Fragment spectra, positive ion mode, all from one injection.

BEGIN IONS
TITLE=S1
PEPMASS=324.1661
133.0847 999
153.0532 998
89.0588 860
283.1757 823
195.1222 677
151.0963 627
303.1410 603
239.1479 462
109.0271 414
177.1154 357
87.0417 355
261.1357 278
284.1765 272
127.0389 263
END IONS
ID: Mass differences fit C5H7NO3 to 195.1222. Small ions: 89.0588 C4H9O2+. Often a marker: 89.0588 (polyethylene glycol unit); isomers are possible. No confident formula. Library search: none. Retention time: 168 s.

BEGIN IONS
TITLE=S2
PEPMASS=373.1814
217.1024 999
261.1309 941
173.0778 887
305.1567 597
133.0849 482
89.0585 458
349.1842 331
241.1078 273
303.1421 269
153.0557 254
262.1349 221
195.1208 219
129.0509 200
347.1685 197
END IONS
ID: Small ions: 89.0585 C4H9O2+. Often a marker: 89.0585 (polyethylene glycol unit); isomers are possible. No confident formula. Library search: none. Retention time: 172 s.

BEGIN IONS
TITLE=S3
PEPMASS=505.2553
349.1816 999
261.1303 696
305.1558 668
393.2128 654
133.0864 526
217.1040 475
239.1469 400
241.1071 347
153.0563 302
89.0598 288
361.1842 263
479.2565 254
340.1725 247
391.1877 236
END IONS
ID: Small ions: 89.0598 C4H9O2+. Often a marker: 89.0598 (polyethylene glycol unit); isomers are possible. No confident formula. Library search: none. Retention time: 195 s.

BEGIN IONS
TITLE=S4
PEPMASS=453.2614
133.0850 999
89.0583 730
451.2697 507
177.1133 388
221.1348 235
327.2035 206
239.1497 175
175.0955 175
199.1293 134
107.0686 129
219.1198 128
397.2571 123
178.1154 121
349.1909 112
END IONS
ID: Small ions: 107.0686 C4H11O3+, 89.0583 C4H9O2+. Often a marker: 89.0583 (polyethylene glycol unit); isomers are possible. No confident formula. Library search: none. Retention time: 224 s.

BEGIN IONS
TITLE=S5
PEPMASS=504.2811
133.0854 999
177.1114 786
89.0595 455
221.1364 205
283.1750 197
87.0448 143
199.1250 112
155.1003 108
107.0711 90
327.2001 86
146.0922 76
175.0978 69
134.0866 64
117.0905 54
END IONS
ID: Tentative composition C24H42NO10+. Retention time: 228 s.
Peak formulas, by exact mass: 327.2001 C14H31O8+ | 283.1750 C12H27O7+ | 221.1364 C10H21O5+ | 177.1114 C8H17O4+ | 175.0978 C8H15O4+ | 133.0854 C6H13O3+ | 117.0905 C6H13O2+ | 107.0711 C4H11O3+ | 89.0595 C4H9O2+ | 87.0448 C4H7O2+

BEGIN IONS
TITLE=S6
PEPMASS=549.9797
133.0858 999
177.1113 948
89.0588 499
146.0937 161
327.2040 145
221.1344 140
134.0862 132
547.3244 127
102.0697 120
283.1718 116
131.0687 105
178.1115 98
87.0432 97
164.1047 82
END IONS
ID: Small ions: 89.0588 C4H9O2+, 87.0432 C4H7O2+. Often a marker: 89.0588 (polyethylene glycol unit); isomers are possible. No confident formula. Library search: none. Retention time: 233 s.

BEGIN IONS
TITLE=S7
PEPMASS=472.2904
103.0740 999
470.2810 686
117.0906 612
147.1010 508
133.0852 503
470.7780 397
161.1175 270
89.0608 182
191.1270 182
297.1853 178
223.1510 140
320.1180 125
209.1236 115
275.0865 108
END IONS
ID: Tentative composition C24H42NO8+. Retention time: 256 s.
Peak formulas, by exact mass: 223.1510 C17H19+ | 191.1270 C9H19O4+ | 161.1175 C8H17O3+ | 147.1010 C7H15O3+ | 133.0852 C6H13O3+ | 117.0906 C6H13O2+ | 103.0740 C5H11O2+ | 89.0608 C4H9O2+

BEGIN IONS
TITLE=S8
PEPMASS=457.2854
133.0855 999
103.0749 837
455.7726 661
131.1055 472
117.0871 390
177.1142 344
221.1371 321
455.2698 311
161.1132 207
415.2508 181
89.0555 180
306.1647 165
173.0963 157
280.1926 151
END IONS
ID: No confident formula. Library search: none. Retention time: 268 s.

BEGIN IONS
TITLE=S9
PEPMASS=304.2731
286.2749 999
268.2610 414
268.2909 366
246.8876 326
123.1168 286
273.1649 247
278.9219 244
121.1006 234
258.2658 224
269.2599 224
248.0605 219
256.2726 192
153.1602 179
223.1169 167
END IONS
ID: Mass differences fit CH2O2 to 258.2658. No confident formula. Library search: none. Retention time: 301 s.

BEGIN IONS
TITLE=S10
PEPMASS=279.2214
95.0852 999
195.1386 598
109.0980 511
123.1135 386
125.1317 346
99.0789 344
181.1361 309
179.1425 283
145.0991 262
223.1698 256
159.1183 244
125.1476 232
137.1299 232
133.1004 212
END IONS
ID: No confident formula. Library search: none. Retention time: 355 s.

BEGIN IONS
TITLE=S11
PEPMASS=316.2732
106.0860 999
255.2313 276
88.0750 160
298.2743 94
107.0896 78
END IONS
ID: Small ions: 106.0860 C4H12NO2+, 88.0750 C4H10NO+. No confident formula. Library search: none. Retention time: 356 s.

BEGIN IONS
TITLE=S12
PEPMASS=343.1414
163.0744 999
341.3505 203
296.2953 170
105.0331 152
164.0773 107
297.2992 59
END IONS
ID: Ranked ion formulas (unconfirmed): C16H23O8+ 0.09. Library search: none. Retention time: 365 s.

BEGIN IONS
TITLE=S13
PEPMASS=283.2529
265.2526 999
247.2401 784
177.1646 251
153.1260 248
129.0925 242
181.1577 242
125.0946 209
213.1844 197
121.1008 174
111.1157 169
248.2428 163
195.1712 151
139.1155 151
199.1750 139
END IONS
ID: No confident formula. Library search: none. Retention time: 384 s.

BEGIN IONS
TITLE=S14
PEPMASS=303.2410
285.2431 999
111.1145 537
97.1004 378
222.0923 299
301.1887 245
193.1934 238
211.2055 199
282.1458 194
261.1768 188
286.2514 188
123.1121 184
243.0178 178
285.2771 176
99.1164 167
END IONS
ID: Small ions: 99.1164 C7H15+, 97.1004 C7H13+. No confident formula. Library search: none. Retention time: 388 s.

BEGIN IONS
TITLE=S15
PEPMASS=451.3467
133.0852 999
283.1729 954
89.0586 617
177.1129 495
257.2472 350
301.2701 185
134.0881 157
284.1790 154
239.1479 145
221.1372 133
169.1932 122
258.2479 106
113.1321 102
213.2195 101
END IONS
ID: Small ions: 113.1321 C8H17+, 89.0586 C4H9O2+. Often a marker: 89.0586 (polyethylene glycol unit); isomers are possible. No confident formula. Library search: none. Retention time: 399 s.

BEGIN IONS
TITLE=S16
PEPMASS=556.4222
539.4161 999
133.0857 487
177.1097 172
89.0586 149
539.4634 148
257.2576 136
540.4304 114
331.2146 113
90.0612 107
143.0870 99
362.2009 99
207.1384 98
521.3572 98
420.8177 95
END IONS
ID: Tentative composition C31H58NO7+. Retention time: 399 s.
Peak formulas, by exact mass: 331.2146 C17H31O6+ | 207.1384 C13H19O2+ | 143.0870 C11H11+

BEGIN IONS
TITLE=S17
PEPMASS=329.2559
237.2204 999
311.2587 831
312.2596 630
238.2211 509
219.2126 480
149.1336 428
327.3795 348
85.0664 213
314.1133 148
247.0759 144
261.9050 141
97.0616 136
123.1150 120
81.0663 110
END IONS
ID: Small ions: 149.1336 C11H17+. No confident formula. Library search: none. Retention time: 403 s.

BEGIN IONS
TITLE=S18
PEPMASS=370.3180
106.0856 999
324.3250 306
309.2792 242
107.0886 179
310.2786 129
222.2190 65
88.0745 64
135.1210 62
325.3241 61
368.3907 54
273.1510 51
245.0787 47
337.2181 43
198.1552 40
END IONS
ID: Small ions: 106.0856 C4H12NO2+, 88.0745 C4H10NO+. No confident formula. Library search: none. Retention time: 409 s.

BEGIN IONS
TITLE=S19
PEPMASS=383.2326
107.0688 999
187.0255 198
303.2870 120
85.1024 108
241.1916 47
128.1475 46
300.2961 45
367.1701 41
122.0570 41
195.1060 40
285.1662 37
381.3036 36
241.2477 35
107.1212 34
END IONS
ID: Small ions: 107.0688 C4H11O3+, 85.1024 C6H13+. Ranked ion formulas (unconfirmed): C23H31N2O3+ 0.23. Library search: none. Retention time: 409 s.

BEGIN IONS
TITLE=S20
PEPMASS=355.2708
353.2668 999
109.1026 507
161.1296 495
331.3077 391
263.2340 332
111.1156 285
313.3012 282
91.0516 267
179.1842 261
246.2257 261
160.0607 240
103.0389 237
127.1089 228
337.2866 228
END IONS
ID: Small ions: 111.1156 C8H15+, 109.1026 C8H13+. No confident formula. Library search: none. Retention time: 419 s.

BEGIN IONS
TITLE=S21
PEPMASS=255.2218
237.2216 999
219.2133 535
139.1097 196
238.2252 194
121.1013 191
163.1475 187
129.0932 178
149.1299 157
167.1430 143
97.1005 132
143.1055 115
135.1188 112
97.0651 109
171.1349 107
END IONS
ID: No confident formula. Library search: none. Retention time: 432 s.

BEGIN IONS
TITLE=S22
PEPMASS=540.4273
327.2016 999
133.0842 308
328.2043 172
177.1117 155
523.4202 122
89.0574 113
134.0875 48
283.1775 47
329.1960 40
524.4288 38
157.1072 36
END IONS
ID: Tentative composition C31H58NO6+. This spectrum alone may not be enough to confirm it. Retention time: 433 s.
Peak formulas, by exact mass: 329.1960 C17H29O6+

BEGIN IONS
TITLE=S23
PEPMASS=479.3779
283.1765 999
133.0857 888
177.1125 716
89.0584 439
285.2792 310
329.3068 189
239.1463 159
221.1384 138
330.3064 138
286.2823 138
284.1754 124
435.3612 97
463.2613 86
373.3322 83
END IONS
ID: Small ions: 89.0584 C4H9O2+. Often a marker: 89.0584 (polyethylene glycol unit); isomers are possible. No confident formula. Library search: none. Retention time: 440 s.

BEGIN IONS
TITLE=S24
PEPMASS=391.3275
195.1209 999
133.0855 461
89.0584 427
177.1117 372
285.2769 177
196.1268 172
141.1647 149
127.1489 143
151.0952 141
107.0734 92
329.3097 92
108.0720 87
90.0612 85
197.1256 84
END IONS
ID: Small ions: 141.1647 C10H21+, 127.1489 C9H19+, 89.0584 C4H9O2+. Often a marker: 89.0584 (polyethylene glycol unit); isomers are possible. No confident formula. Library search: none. Retention time: 442 s.

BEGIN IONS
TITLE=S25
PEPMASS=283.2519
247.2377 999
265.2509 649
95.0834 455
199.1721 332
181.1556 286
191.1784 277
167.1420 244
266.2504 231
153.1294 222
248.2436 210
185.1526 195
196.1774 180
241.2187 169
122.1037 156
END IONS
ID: No confident formula. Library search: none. Retention time: 465 s.

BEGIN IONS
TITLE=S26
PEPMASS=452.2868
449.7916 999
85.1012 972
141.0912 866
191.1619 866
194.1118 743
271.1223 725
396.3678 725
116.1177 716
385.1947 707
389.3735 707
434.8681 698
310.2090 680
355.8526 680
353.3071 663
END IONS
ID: Small ions: 116.1177 C5H14N3+, 85.1012 C6H13+. No confident formula. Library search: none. Retention time: 468 s.

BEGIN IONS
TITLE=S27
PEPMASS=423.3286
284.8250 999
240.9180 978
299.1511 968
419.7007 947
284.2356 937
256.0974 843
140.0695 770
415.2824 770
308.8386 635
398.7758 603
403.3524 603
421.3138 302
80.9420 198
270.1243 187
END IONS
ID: Tentative composition C27H44NaO2+. This ion alone may not settle the call. Retention time: 487 s.

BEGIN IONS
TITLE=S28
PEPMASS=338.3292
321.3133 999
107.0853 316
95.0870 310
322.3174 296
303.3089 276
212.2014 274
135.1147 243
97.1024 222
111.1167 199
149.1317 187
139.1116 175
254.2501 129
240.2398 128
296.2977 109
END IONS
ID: Small ions: 111.1167 C8H15+, 97.1024 C7H13+, 95.0870 C7H11+. No confident formula. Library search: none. Retention time: 503 s.

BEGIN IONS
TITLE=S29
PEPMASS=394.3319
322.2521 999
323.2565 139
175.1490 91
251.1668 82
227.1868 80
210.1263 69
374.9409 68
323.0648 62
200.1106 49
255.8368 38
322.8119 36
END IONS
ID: Tentative composition C24H44NO3+. Retention time: 539 s.
Ranked candidates for C24H40O3 [M+NH4]+: Lithocholic acid, CC(CCC(=O)O)C1CCC2C3CCC4CC(O)CCC4(C)C3CCC12C (18%) | not listed (82%)
Peak formulas, by exact mass: 251.1668 C15H23O3+ | 175.1490 C13H19+

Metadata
Sample origin: Homo sapiens
Acquired on: maXis
Run details: clinical group: healthy; material: facial skin swab; extract: ethanol-water 1:1; method: C18 reverse phase, ESI positive, maXis
Project: Shiseido skin samples
Keywords: skin, beauty products
